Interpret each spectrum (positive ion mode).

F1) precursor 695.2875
[67.0546]=47 C5H7+
[91.0543]=48 C7H7+
[95.0491]=33 C6H7O+
[105.0698]=23 C8H9+
[117.0696]=42 C9H9+
[129.0699]=39 C10H9+
[131.0854]=60 C10H11+
[141.0697]=47 C11H9+
[143.0855]=32 C11H11+
[145.1012]=23 C11H13+
[155.0853]=32 C12H11+
[167.0852]=20 C13H11+
[169.1010]=80 C13H13+
[195.1169]=22 C15H15+
[253.1591]=100 C18H21O+
[575.2468]=24
[635.2662]=19 C30H44NaO13+ (loss of C2H4O2)
[695.2888]=30 C32H48NaO15+ precursor
Likely formula C32H48O15 ([M+Na]+, ion C32H48NaO15+). Another ion of the same compound would help confirm this. Observed at 5.2 min.

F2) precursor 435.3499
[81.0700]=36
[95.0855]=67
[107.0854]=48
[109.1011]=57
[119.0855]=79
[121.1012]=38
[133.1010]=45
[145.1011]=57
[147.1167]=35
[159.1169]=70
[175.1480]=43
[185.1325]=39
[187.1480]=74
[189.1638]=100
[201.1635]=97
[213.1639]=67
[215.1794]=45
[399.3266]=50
Fragments with one fitting formula: 159.1169 C12H15+, 147.1167 C11H15+, 145.1011 C11H13+, 133.1010 C10H13+, 119.0855 C9H11+, 109.1011 C8H13+, 107.0854 C8H11+, 95.0855 C7H11+, 81.0700 C6H9+. Formula candidates: C24H51O4S+ (score 0.18, explains 95%). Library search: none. Observed at 5.6 min.

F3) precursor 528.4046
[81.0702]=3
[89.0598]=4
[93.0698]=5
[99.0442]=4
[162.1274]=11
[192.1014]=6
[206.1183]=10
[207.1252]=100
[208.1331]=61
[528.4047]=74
Formula candidates: C33H54NO4+ (score 0.86, explains 75%). Assuming C33H54NO4+: fragment formulas: 208.1331 C12H18NO2+, 206.1183 C12H16NO2+, 192.1014 C11H14NO2+, 162.1274 C11H16N+, 93.0698 C7H9+. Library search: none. Observed at 6.4 min.

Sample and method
Source given for the study: environmental samples
Mass spectrometer: Q Exactive
Preparation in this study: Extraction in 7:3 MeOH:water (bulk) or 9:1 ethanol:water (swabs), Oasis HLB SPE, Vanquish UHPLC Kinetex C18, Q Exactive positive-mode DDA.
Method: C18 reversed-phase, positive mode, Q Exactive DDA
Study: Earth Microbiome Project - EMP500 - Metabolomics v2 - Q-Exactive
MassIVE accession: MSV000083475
